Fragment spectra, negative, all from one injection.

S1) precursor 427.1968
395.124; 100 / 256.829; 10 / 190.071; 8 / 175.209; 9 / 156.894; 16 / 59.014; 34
Ion formula probably C21H31O9-. This ion alone may not settle the call. Much of the strong signal is not assigned to this ion. Elutes at 4.9 min. Energy setting: 30.

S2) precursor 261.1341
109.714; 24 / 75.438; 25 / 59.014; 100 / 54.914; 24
The ion is C12H21O6-. This scan alone may not settle the call. The spectrum may be mixed. Elutes at 5.0 min. Energy setting: 30.
Assigned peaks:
- m/z 59.014 C2H3O2-

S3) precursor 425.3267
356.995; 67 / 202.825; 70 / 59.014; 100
Ion formula probably C25H45O5-. This ion alone may not settle the call. The spectrum may be mixed. Elutes at 5.2 min. Energy setting: 30.

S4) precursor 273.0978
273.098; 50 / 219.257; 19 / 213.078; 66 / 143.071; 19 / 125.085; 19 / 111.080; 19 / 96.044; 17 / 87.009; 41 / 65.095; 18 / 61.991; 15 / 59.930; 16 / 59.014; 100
The ion is C12H17O7-. This scan alone may not settle the call. The spectrum may be mixed. Elutes at 5.4 min. Energy setting: 30.

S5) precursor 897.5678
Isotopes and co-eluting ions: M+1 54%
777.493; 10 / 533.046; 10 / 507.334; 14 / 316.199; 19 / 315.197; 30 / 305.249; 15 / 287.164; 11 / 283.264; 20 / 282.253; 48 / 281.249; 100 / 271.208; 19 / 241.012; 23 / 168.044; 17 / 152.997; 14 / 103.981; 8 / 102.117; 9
Ion C48H83NO12P-, likely [M+CH3COO]- of C46H80NO10P; structure open. The selected precursor is its M+1 isotope peak. Elutes at 5.5 min. Energy setting: 30.

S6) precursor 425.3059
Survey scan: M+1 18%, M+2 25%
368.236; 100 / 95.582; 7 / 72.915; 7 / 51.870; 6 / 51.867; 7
Ion C28H41O3-, likely [M-H]- of C28H42O3; structure open. This scan alone may not settle the call. Elutes at 5.5 min. Energy setting: 30.
Structure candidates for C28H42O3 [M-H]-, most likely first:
- CC(C)(C)c1cc(O)cc(C(C)(C)C)c1Oc1c(C(C)(C)C)cc(O)cc1C(C)(C)C: 8%
- CC(C)(C)c1cc(Oc2cc(C(C)(C)C)c(O)c(C(C)(C)C)c2)cc(C(C)(C)C)c1O: 6%
- CC(C)(C)c1cc(Oc2cc(C(C)(C)C)c(O)cc2C(C)(C)C)c(C(C)(C)C)cc1O: 3%
- 3,5-dibutyl-4-(2,6-dibutyl-4-hydroxyphenoxy)phenol, CCCCc1cc(O)cc(CCCC)c1Oc1c(CCCC)cc(O)cc1CCCC: 3%
- none of these: 80%
Assigned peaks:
- m/z 368.236 C24H32O3-•

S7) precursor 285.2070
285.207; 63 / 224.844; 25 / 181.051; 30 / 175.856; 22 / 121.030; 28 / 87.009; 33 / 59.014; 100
The ion is C16H29O4-. This scan alone may not settle the call. The spectrum may be mixed. Elutes at 5.5 min. Energy setting: 30.
Assigned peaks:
- m/z 59.014 C2H3O2-
- m/z 87.009 C3H3O3-
- m/z 121.030 C7H5O2-
- m/z 285.207 C16H29O4- (precursor)

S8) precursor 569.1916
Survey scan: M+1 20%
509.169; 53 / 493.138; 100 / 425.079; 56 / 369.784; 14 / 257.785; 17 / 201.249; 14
Tentative formulas, best first: C33H30FN2O4S- (score 0.32, explains 68%). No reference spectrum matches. Elutes at 5.9 min. Energy setting: 30.

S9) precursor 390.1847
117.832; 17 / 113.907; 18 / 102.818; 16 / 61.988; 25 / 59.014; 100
The ion is C18H29O9-. The selected precursor is its M+1 isotope peak. The spectrum may be mixed. Elutes at 5.9 min. Energy setting: 30.

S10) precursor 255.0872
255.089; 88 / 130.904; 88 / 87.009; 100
The ion is C12H15O6-. This scan alone may not settle the call. The spectrum may be mixed. Elutes at 6.0 min. Energy setting: 30.
Assigned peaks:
- m/z 87.009 C3H3O3-
- m/z 255.089 C12H15O6- (precursor)

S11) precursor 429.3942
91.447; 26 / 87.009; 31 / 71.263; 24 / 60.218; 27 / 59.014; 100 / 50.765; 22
Ion formula probably C26H53O4-. Elutes at 6.1 min. Energy setting: 30.
Assigned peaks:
- m/z 59.014 C2H3O2-
- m/z 87.009 C3H3O3-

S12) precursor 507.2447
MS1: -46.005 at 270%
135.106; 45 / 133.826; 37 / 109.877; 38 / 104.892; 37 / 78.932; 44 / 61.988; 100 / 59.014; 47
Ion formula probably C23H39O12-. This ion alone may not settle the call. Much of the strong signal is not assigned to this ion. Elutes at 6.2 min. Energy setting: 30.

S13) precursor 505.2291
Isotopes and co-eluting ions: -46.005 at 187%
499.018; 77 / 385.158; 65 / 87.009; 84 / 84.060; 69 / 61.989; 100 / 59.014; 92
Ion formula probably C23H37O12-. This ion alone may not settle the call. Much of the strong signal is not assigned to this ion. Elutes at 6.3 min. Energy setting: 30.

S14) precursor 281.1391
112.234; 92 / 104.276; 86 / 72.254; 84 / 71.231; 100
Ion formula probably C15H21O5-. This ion alone may not settle the call. The spectrum may be mixed. Elutes at 6.3 min. Energy setting: 30.

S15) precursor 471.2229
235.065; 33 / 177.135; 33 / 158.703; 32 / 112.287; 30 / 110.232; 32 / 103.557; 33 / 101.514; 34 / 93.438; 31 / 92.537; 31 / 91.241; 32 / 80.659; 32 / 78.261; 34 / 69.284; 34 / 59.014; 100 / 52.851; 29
Ion formula probably C23H35O10-. This ion alone may not settle the call. Much of the strong signal is not assigned to this ion. Elutes at 6.3 min. Energy setting: 30.

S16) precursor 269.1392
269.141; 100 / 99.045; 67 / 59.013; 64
Ion formula probably C14H21O5-. This scan alone may not settle the call. The spectrum may be mixed. Elutes at 6.5 min. Energy setting: 30.
Assigned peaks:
- m/z 59.013 C2H3O2-
- m/z 99.045 C5H7O2-
- m/z 269.141 C14H21O5- (precursor)

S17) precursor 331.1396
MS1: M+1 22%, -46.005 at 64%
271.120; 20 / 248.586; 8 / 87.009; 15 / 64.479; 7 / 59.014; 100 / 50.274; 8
The ion is C15H23O8-. Elutes at 6.5 min. Energy setting: 30.
Assigned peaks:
- m/z 59.014 C2H3O2-
- m/z 87.009 C3H3O3-

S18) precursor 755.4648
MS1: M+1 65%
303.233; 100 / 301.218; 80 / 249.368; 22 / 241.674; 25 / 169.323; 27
Ion C44H68O8P-, likely [M-H]- of C44H69O8P; structure open. Likely class: Glycerophospholipids. This scan alone may not settle the call. Elutes at 6.7 min. Energy setting: 30.
Structure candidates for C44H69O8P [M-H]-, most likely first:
- CCC=CCC=CCC=CCC=CCC=CCCCC(=O)OC(COC(=O)CCCC=CCC=CCC=CCC=CCCCCC)COP(=O)(O)OC (in silico): 14%
- none of these: 86%
Assigned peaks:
- m/z 301.218 C20H29O2-
- m/z 303.233 C20H31O2-

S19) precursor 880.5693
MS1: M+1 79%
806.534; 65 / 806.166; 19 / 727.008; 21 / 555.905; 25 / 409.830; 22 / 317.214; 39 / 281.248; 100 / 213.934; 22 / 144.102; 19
Ion formula probably C48H83NO11P-. Elutes at 6.8 min. Energy setting: 30.
Assigned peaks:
- m/z 144.102 C7H14NO2-
- m/z 281.248 C18H33O2-
- m/z 806.534 C45H77NO9P- loss of C3H6O2

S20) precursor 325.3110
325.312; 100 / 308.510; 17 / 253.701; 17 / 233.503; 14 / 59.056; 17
Ion formula probably C21H41O2-. This scan alone may not settle the call. The spectrum may be mixed. Elutes at 6.8 min. Energy setting: 30.

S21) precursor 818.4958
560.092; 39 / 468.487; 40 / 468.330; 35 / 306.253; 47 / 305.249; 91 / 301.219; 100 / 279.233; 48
Ion formula probably C43H74NNaO10P-. This ion alone may not settle the call. Elutes at 7.0 min. Energy setting: 30.
Assigned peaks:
- m/z 279.233 C18H31O2-
- m/z 305.249 C20H33O2-
- m/z 468.330 C24H47NNaO6-

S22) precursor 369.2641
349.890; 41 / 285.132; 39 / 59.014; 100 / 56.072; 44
Ion formula probably C21H37O5-. The spectrum may be mixed. Elutes at 7.1 min. Energy setting: 30.

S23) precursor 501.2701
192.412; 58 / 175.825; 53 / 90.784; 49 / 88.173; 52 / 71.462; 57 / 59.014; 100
Ion formula probably C25H41O10-. This ion alone may not settle the call. Much of the strong signal is not assigned to this ion. The spectrum may be mixed. Elutes at 7.9 min. Energy setting: 30.

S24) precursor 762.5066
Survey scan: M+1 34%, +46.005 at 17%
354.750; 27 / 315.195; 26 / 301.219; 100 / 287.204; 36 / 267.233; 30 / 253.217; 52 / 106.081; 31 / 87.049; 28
Ion formula probably C43H73NO8P-. Elutes at 8.0 min. Energy setting: 30.

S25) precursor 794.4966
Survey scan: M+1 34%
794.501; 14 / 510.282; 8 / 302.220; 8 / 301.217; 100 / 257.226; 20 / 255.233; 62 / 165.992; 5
Ion formula probably C43H73NO10P-. Likely class: Glycerophospholipids. Elutes at 8.1 min. Energy setting: 30.
Assigned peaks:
- m/z 165.992 C3H5NO5P-
- m/z 255.233 C16H31O2-
- m/z 301.217 C20H29O2-
- m/z 510.282 C23H45NO9P-
- m/z 794.501 C43H73NO10P- (precursor)

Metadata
Acquired on: Thermo Orbitrap ID-X Tribrid
Preparation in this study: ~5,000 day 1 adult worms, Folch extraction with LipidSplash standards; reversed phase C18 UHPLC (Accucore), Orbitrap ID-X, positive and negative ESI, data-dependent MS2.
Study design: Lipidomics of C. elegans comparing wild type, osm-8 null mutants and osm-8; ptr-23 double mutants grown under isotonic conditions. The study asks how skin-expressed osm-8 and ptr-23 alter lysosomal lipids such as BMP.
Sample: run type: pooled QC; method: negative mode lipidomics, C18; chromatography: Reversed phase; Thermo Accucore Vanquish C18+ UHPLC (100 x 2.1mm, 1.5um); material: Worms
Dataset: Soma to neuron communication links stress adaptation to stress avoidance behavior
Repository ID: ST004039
